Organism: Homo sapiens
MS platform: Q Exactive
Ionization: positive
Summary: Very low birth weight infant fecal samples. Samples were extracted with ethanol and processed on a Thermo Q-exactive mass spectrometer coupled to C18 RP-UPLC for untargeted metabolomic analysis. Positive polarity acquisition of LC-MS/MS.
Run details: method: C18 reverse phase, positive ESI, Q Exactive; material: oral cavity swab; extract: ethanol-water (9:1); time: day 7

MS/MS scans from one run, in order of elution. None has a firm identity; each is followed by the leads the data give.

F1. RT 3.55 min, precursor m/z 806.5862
55.0548 | 9 = C4H7+; 57.0705 | 7 = C4H9+; 67.0547 | 4 = C5H7+; 69.0703 | 26 = C5H9+; 73.0651 | 6 = C4H9O+; 81.0702 | 10 = C6H9+; 83.0858 | 17 = C6H11+; 85.1014 | 4; 87.0442 | 17 = C4H7O2+; 89.0599 | 100 = C4H9O2+; 95.0858 | 9 = C7H11+; 97.1013 | 17 = C7H13+; 109.1014 | 9 = C8H13+; 111.1170 | 14 = C8H15+; 117.0911 | 6 = C6H13O2+; 123.1166 | 7 = C9H15+; 125.1326 | 6 = C9H17+; 133.0860 | 59 = C6H13O3+; 137.1327 | 4; 177.1123 | 20 = C8H17O4+; 221.1384 | 4; 447.3475 | 5
Annotation: [M+NH4]+ of C39H80O15; a weak lead is CCCCCCCCCCCOCCOCCOCCOCCOCCOCCOCCOCCOCCOCCOCCOCCOCCOCCO or something close to it.

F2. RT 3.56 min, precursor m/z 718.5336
55.0548 | 8 = C4H7+; 57.0704 | 7 = C4H9+; 67.0547 | 6 = C5H7+; 69.0703 | 29 = C5H9+; 71.0860 | 6 = C5H11+; 73.0651 | 5 = C4H9O+; 81.0701 | 10 = C6H9+; 83.0858 | 18 = C6H11+; 87.0442 | 15 = C4H7O2+; 89.0599 | 100 = C4H9O2+; 90.0632 | 4; 95.0856 | 11 = C7H11+; 97.1014 | 20 = C7H13+; 109.1014 | 9 = C8H13+; 111.1170 | 17 = C8H15+; 117.0909 | 4 = C6H13O2+; 123.1167 | 6 = C9H15+; 125.1327 | 7 = C9H17+; 131.0705 | 4; 133.0860 | 59 = C6H13O3+; 177.1125 | 19 = C8H17O4+; 447.3439 | 5
Annotation: [M+NH4]+ of C35H72O13; a weak lead is CCCCCCCCCCCOCCOCCOCCOCCOCCOCCOCCOCCOCCOCCOCCOCCO or something close to it.
Ranked candidates for C35H72O13 [M+NH4]+: CCCCCCCCCCCOCCOCCOCCOCCOCCOCCOCCOCCOCCOCCOCCOCCO (24%) | not listed (76%)

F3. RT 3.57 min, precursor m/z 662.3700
59.0497 | 20 = C3H7O+; 81.0702 | 13 = C6H9+; 83.0859 | 27 = C6H11+; 89.0597 | 17 = C4H9O2+; 95.0856 | 12 = C7H11+; 97.1014 | 18 = C7H13+; 109.1015 | 12 = C8H13+; 111.0806 | 21 = C7H11O+; 125.0963 | 42 = C8H13O+; 163.1122 | 17 = C11H15O+; 175.0967 | 13 = C8H15O4+; 181.1224 | 21 = C11H17O2+; 189.1124 | 27 = C9H17O4+; 191.1068 | 16 = C12H15O2+; 209.1176 | 12 = C12H17O3+; 213.1124 | 51 = C11H17O4+; 227.1281 | 100 = C12H19O4+; 351.2142 | 12; 383.2064 | 18 = C20H31O7+; 401.2188 | 22 = C20H33O8+; 439.2342 | 23 = C23H35O8+; 453.2489 | 15 = C24H37O8+
Annotation: Tentative composition C32H56NO13+.

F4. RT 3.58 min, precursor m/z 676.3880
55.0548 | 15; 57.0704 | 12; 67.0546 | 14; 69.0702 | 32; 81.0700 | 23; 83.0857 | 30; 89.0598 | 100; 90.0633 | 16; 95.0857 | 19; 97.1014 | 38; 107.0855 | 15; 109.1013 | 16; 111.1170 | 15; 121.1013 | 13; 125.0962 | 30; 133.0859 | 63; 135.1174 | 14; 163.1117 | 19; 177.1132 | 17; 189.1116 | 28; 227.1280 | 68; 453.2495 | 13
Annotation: Small ions: 135.1174 C10H15+, 121.1013 C9H13+, 111.1170 C8H15+, 109.1013 C8H13+, 107.0855 C8H11+, 97.1014 C7H13+, 95.0857 C7H11+, 89.0598 C4H9O2+, 83.0857 C6H11+, 81.0700 C6H9+, 69.0702 C5H9+, 67.0546 C5H7+, 57.0704 C4H9+, 55.0548 C4H7+. Tentative formulas, best first: C33H58NO13+ (96% of fragment height).

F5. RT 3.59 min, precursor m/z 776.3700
67.0546 | 16 = C5H7+; 79.0544 | 15 = C6H7+; 91.0544 | 28 = C7H7+; 93.0701 | 26 = C7H9+; 95.0493 | 34 = C6H7O+; 105.0700 | 19 = C8H9+; 117.0700 | 23 = C9H9+; 129.0699 | 24 = C10H9+; 131.0857 | 19 = C10H11+; 143.0856 | 19 = C11H11+; 155.0856 | 17 = C12H11+; 157.1013 | 16 = C12H13+; 167.0855 | 21 = C13H11+; 169.1011 | 19 = C13H13+; 181.1015 | 14 = C14H13+; 195.1169 | 25 = C15H15+; 221.1328 | 24 = C17H17+; 279.1741 | 100 = C20H23O+; 280.1774 | 18; 339.1960 | 59 = C22H27O3+; 340.2001 | 13; 399.2168 | 14 = C24H31O5+
Annotation: C36H58NO17+; most likely C36H54O17 as [M+NH4]+. No structure assigned.

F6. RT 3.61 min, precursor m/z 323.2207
55.0184 | 28 = C3H3O+; 55.0548 | 26 = C4H7+; 67.0546 | 29 = C5H7+; 69.0703 | 34 = C5H9+; 71.0860 | 26 = C5H11+; 81.0701 | 43 = C6H9+; 83.0859 | 26 = C6H11+; 93.0700 | 37 = C7H9+; 95.0857 | 43 = C7H11+; 99.0805 | 25 = C6H11O+; 109.1013 | 35 = C8H13+; 119.0858 | 35 = C9H11+; 121.1013 | 24 = C9H13+; 123.0806 | 24 = C8H11O+; 125.0963 | 58 = C8H13O+; 137.0963 | 35 = C9H13O+; 153.1275 | 31 = C10H17O+; 207.1382 | 91 = C13H19O2+; 277.2159 | 52 = C18H29O2+; 287.2003 | 36 = C19H27O2+; 305.2106 | 58 = C19H29O3+; 323.2200 | 100 = C19H31O4+ precursor
Annotation: A weak lead: FA 19:4;O2, C19H30O4, [M+H]+.

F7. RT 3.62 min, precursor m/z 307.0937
55.0547 | 3 = C4H7+; 57.0704 | 2 = C4H9+; 69.0703 | 2 = C5H9+; 71.0861 | 2 = C5H11+; 81.0701 | 4 = C6H9+; 83.0856 | 3 = C6H11+; 85.0651 | 2 = C5H9O+; 93.0702 | 2 = C7H9+; 95.0855 | 4 = C7H11+; 97.1013 | 3; 99.0806 | 2 = C6H11O+; 107.0859 | 3 = C8H11+; 109.1014 | 5; 123.0804 | 2 = C8H11O+; 125.0962 | 4; 127.1117 | 3; 134.0964 | 5; 209.1539 | 2; 227.0601 | 2; 245.0703 | 3; 289.1789 | 6; 307.0937 | 100 = C17H16NaO4+ precursor
Annotation: C17H16NaO4+; most likely C17H16O4 as [M+Na]+. No structure assigned.

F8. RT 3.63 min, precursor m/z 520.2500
59.0497 | 38 = C3H7O+; 81.0701 | 8 = C6H9+; 83.0857 | 5 = C6H11+; 89.0599 | 18 = C4H9O2+; 93.0699 | 7 = C7H9+; 95.0856 | 10 = C7H11+; 97.1012 | 6 = C7H13+; 105.0337 | 21 = C7H5O+; 105.0701 | 5 = C8H9+; 107.0857 | 7 = C8H11+; 109.1013 | 13 = C8H13+; 117.0910 | 22 = C6H13O2+; 119.0856 | 5 = C9H11+; 121.1013 | 5 = C9H13+; 125.0960 | 9 = C8H13O+; 137.0598 | 6 = C8H9O2+; 149.0235 | 22 = C8H5O3+; 149.0599 | 100 = C9H9O2+; 150.0632 | 8; 163.0755 | 61 = C10H11O2+; 164.0791 | 6; 193.0859 | 31 = C11H13O3+
Annotation: Tentative composition C27H38NO9+.

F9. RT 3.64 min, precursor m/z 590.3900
59.0497 | 14 = C3H7O+; 81.0703 | 18 = C6H9+; 83.0858 | 13 = C6H11+; 95.0857 | 22 = C7H11+; 97.1014 | 28 = C7H13+; 107.0856 | 14 = C8H11+; 109.1013 | 19 = C8H13+; 123.0805 | 19 = C8H11O+; 125.0962 | 50 = C8H13O+; 137.0599 | 60 = C8H9O2+; 151.0754 | 12 = C9H11O2+; 175.0757 | 12 = C11H11O2+; 189.0914 | 15 = C12H13O2+; 189.1123 | 35 = C9H17O4+; 203.1069 | 17 = C13H15O2+; 205.0499 | 15 = C11H9O4+; 227.1281 | 100 = C12H19O4+; 228.1319 | 14; 245.1384 | 32 = C12H21O5+; 247.0598 | 22 = C13H11O5+; 293.2102 | 16 = C18H29O3+; 399.2376 | 29 = C21H35O7+
Annotation: Tentative composition C30H56NO10+. Another ion of the same compound would help confirm this.

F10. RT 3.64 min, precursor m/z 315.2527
67.0547 | 18 = C5H7+; 69.0703 | 7 = C5H9+; 71.0859 | 8 = C5H11+; 81.0701 | 28 = C6H9+; 83.0858 | 7 = C6H11+; 93.0699 | 9 = C7H9+; 95.0856 | 29 = C7H11+; 99.0806 | 7 = C6H11O+; 105.0336 | 16 = C7H5O+; 107.0857 | 8 = C8H11+; 109.1013 | 17 = C8H13+; 121.1014 | 11 = C9H13+; 123.1169 | 12 = C9H15+; 135.1169 | 8 = C10H15+; 137.1326 | 7 = C10H17+; 149.0599 | 100; 150.0634 | 11; 243.2108 | 6 = C18H27+; 261.2212 | 6 = C18H29O+; 278.2193 | 6; 279.2318 | 26 = C18H31O2+; 280.2348 | 6
Annotation: C18H35O4+; most likely C18H34O4 as [M+H]+. No structure assigned.

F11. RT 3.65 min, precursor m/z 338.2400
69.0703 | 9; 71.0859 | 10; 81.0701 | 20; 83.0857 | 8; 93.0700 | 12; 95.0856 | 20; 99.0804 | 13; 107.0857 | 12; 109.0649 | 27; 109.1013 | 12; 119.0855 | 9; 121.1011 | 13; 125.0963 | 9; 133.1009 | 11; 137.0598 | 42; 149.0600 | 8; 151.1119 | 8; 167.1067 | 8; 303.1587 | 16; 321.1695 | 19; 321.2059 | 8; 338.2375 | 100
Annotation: Small ions: 133.1009 C10H13+, 121.1011 C9H13+, 119.0855 C9H11+, 109.1013 C8H13+, 107.0857 C8H11+, 95.0856 C7H11+, 93.0700 C7H9+, 83.0857 C6H11+, 81.0701 C6H9+, 71.0859 C5H11+, 69.0703 C5H9+.

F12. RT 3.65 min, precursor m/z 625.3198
55.0547 | 5 = C4H7+; 67.0546 | 4 = C5H7+; 81.0700 | 4 = C6H9+; 83.0857 | 7 = C6H11+; 89.0598 | 3; 93.0700 | 3 = C7H9+; 97.1013 | 23 = C7H13+; 107.0856 | 7 = C8H11+; 125.0961 | 32 = C8H13O+; 135.0803 | 4 = C9H11O+; 143.1060 | 3 = C8H15O2+; 153.0914 | 3; 171.1016 | 6 = C9H15O3+; 189.1122 | 17 = C9H17O4+; 211.0943 | 76 = C9H16NaO4+; 212.0977 | 6; 227.1279 | 32 = C12H19O4+; 228.1310 | 6; 249.1092 | 3; 437.2148 | 48; 438.2178 | 12; 625.3195 | 100 = C30H50NaO12+ precursor
Annotation: Tentative composition C30H50NaO12+.

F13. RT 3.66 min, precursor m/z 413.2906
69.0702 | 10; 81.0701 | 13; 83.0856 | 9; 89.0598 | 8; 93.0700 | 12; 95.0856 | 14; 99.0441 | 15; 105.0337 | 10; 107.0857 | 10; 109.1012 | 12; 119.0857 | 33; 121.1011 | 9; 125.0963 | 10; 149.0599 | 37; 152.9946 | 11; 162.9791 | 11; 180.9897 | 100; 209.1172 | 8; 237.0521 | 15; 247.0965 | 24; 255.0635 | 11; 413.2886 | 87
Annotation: Tentative composition C23H41O6+. This scan alone may not settle the call.

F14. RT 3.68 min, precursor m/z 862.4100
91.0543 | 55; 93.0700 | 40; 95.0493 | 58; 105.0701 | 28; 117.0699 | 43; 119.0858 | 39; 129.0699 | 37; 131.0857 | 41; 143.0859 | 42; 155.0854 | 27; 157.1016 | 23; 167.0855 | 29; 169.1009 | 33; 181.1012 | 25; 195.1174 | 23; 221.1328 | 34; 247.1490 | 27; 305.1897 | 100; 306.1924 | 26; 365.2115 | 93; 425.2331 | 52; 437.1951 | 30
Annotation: Small ions: 169.1009 C13H13+, 157.1016 C12H13+, 155.0854 C12H11+, 143.0859 C11H11+, 131.0857 C10H11+, 129.0699 C10H9+, 119.0858 C9H11+, 117.0699 C9H9+, 105.0701 C8H9+, 93.0700 C7H9+, 91.0543 C7H7+.

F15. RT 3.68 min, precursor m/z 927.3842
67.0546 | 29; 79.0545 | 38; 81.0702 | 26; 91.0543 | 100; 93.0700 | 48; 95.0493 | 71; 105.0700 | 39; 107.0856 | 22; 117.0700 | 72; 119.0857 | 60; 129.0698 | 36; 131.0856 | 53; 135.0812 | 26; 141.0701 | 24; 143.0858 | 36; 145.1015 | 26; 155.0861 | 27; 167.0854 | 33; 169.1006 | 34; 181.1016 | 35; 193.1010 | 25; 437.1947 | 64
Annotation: Small ions: 169.1006 C13H13+, 155.0861 C12H11+, 145.1015 C11H13+, 143.0858 C11H11+, 141.0701 C11H9+, 135.0812 C9H11O+, 131.0856 C10H11+, 129.0698 C10H9+, 119.0857 C9H11+, 117.0700 C9H9+, 107.0856 C8H11+, 105.0700 C8H9+, 93.0700 C7H9+, 91.0543 C7H7+, 81.0702 C6H9+, 79.0545 C6H7+, 67.0546 C5H7+.
